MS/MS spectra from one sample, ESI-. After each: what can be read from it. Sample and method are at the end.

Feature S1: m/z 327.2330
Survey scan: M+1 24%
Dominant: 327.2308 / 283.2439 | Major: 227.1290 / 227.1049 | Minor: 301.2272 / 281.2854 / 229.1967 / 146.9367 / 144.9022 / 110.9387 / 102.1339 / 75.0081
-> Best ion formula, uncertain: C22H31O2-. May be an in-source fragment. Elutes at 334 s. Collision energy 25.

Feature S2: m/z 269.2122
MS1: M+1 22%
Dominant: 269.2121 [precursor] | Trace: 225.2224 [C15H29O- (loss of CO2)] / 203.2101
-> Best ion formula, uncertain: C16H29O3-. This scan alone may not settle the call. Elutes at 339 s. Collision energy 25.

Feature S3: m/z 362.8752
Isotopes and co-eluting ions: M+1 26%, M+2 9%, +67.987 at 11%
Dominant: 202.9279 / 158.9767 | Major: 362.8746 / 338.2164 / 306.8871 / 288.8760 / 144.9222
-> Likely inorganic or metal-containing ion. Elutes at 328 s. Collision energy 25.

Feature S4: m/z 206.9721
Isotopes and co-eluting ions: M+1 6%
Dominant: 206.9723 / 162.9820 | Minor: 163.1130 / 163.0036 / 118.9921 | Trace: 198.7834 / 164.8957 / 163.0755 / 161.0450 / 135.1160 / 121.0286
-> Likely inorganic or metal-containing ion. This scan alone may not settle the call. Elutes at 330 s. Collision energy 25.

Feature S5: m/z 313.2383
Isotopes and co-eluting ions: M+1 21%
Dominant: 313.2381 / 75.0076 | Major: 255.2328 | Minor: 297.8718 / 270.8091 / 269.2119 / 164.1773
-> Ion C18H33O4-, likely [M-H]- of C18H34O4; structure open. Elutes at 340 s. Collision energy 25.

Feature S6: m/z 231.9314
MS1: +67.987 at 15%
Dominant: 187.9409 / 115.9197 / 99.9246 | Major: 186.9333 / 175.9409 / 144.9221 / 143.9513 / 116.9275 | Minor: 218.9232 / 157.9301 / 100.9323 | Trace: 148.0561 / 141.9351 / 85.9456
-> Likely inorganic or metal-containing ion. Elutes at 329 s. Collision energy 25.

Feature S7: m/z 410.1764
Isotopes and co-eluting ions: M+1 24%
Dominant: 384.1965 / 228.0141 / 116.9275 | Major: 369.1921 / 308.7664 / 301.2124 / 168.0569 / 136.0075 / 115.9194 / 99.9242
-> Likely iron adduct ion: FeC17H37NO4Cl-. This scan alone may not settle the call. Elutes at 329 s. Collision energy 25.

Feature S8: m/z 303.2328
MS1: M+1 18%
Dominant: 303.2326 [precursor] | Minor: 259.2428 [C19H31- (loss of CO2)] | Trace: 197.2327 / 174.1502 / 110.9437
-> Best ion formula, uncertain: C20H31O2-. May be an in-source fragment. Elutes at 335 s. Collision energy 25.

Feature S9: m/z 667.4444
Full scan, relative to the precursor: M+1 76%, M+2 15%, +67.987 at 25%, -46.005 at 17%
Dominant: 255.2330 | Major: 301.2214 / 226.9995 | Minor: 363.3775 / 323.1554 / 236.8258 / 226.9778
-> Best ion formula, uncertain: C37H63O10-. This scan alone may not settle the call. Elutes at 340 s. Collision energy 25.

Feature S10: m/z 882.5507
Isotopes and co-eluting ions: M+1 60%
Dominant: 255.2333 [C16H31O2-] | Major: 341.2138 [C25H27N-•] / 297.2226 [C21H29O-] | Minor: 505.5871 / 480.3168 [C23H46NO9-] / 338.7103 / 285.3104 / 197.2235
-> Likely the lipid PC 38:6;O2 (C46H80NO10P, [M+HCOO]-). Elutes at 335 s. Collision energy 25.

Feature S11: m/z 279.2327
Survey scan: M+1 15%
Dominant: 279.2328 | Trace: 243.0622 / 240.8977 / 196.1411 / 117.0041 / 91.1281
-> Composition C18H31O2-; not identified further. May be an in-source fragment. Elutes at 334 s. Collision energy 25.

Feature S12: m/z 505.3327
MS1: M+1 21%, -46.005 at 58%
Dominant: 459.3262 [C32H43O2- (loss of CH2O2)] | Major: 301.2093 / 280.2372 / 226.7710 | Minor: 159.9990 / 140.0486 [C7H8O3-•] / 104.0036
-> Best ion formula, uncertain: C33H45O4-. This scan alone may not settle the call. Elutes at 328 s. Collision energy 25.

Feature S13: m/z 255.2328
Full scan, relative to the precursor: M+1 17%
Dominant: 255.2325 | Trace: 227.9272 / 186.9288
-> Likely inorganic or metal-containing ion. This scan alone may not settle the call. Elutes at 329 s. Collision energy 25.

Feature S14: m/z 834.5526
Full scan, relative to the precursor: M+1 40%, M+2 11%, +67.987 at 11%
Dominant: 293.2123 [C18H29O3-] / 255.2325 [C16H31O2-] | Major: 301.2091 | Minor: 774.5247 / 756.5157 / 454.0835 / 448.1613 / 159.0228 / 145.1824 / 78.9573
-> Likely the lipid PC 34:2;O2 (C42H80NO10P, [M+HCOO]-). Elutes at 332 s. Collision energy 25.

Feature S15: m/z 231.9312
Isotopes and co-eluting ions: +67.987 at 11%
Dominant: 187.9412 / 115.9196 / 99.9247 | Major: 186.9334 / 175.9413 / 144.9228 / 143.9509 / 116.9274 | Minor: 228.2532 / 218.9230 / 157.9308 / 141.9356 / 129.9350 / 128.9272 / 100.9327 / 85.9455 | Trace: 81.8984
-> Likely inorganic or metal-containing ion. Elutes at 337 s. Collision energy 25.

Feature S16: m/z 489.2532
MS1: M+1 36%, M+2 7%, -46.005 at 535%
Dominant: 443.2480 [C23H39O6S- (loss of CH2O2)] / 427.2160 [C22H35O6S- (loss of C2H6O2)] / 359.1535 [C17H27O6S-] | Major: 361.8958 / 283.1108 / 230.1771 / 179.0920 [C7H15O5-] / 80.9091
-> Best ion formula, uncertain: C24H41O8S-. This scan alone may not settle the call. Elutes at 340 s. Collision energy 25.

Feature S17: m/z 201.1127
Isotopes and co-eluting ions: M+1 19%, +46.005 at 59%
Dominant: 201.1132 [precursor] | Major: 139.1120 [C9H15O- (loss of CH2O3)] | Minor: 183.1019 [C10H15O3- (loss of H2O)] / 158.8921 / 157.0859 [C8H13O3- (loss of C2H4O)] / 139.0762 [C8H11O2- (loss of C2H6O2)] / 99.9255 | Trace: 183.0662
-> Best ion formula, uncertain: C10H17O4-. Elutes at 339 s. Collision energy 25.

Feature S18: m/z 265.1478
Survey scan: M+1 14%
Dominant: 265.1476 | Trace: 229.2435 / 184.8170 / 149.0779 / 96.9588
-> Best ion formula, uncertain: C12H25O4S-. Elutes at 333 s. Collision energy 25.

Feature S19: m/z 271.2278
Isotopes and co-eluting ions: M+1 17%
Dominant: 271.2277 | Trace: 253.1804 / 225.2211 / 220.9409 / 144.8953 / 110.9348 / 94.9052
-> Best ion formula, uncertain: C16H31O3-. Elutes at 332 s. Collision energy 25.

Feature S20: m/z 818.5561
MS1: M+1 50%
Dominant: 758.5353 [C41H77NO9P- (loss of C2H4O2)] / 295.2273 [C18H31O3-] | Major: 750.5299 [C39H77NO10P- (loss of C4H4O)] / 255.2338 | Minor: 555.1078 / 514.2009 / 480.3105 [C23H47NO7P-] / 335.9221 / 301.2266 / 279.2359 / 277.2162 [C18H29O2-] / 160.8789 / 156.9711 / 148.0803 / 130.0081 / 80.0024 | Trace: 93.0350 [C6H5O-] / 88.9727
-> Tentatively the lipid PC 34:2;O (C42H80NO9P, [M+HCOO]-). Elutes at 333 s. Collision energy 25.

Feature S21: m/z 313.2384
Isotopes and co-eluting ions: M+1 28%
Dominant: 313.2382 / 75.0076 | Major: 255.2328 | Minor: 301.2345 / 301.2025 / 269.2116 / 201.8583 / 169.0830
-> Ion C18H33O4-, likely [M-H]- of C18H34O4; structure open. Elutes at 333 s. Collision energy 25.

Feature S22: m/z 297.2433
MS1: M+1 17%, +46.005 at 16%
Dominant: 297.2430 [precursor] | Trace: 279.2327 [C18H31O2- (loss of H2O)] / 86.9018
-> Best ion formula, uncertain: C18H33O3-. This scan alone may not settle the call. Elutes at 332 s. Collision energy 25.

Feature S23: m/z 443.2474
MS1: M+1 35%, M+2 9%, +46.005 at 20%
Dominant: 427.2160 [C22H35O6S- (loss of CH4)] / 359.1534 [C17H27O6S- (loss of C6H12)] | Minor: 443.2476 [precursor]
-> Best ion formula, uncertain: C23H39O6S-. This ion alone may not settle the call. Elutes at 338 s. Collision energy 25.

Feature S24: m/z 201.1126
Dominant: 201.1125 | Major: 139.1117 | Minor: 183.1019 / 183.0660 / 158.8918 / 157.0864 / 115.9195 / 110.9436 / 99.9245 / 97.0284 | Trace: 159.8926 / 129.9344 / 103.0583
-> Best ion formula, uncertain: C10H17O4-. This scan alone may not settle the call. The spectrum may be mixed. Elutes at 328 s. Collision energy 25.

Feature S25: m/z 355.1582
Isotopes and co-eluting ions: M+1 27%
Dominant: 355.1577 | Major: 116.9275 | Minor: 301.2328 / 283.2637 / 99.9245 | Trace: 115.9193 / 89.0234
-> Likely iron adduct ion: FeC17H31O4-. Elutes at 336 s. Collision energy 25.

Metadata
Sample origin: Mus musculus
Instrument: Thermo Q Exactive Plus Orbitrap
Sample metadata: treatment: 24 h fasting then N-acetylcysteine; time: 3 h NAC; genotype: wild type; material: liver; method: negative mode, reversed phase C18; chromatography: Reversed phase; ACQUITY UPLC CSH C18 (100 x 2.1mm,1.7um)
Data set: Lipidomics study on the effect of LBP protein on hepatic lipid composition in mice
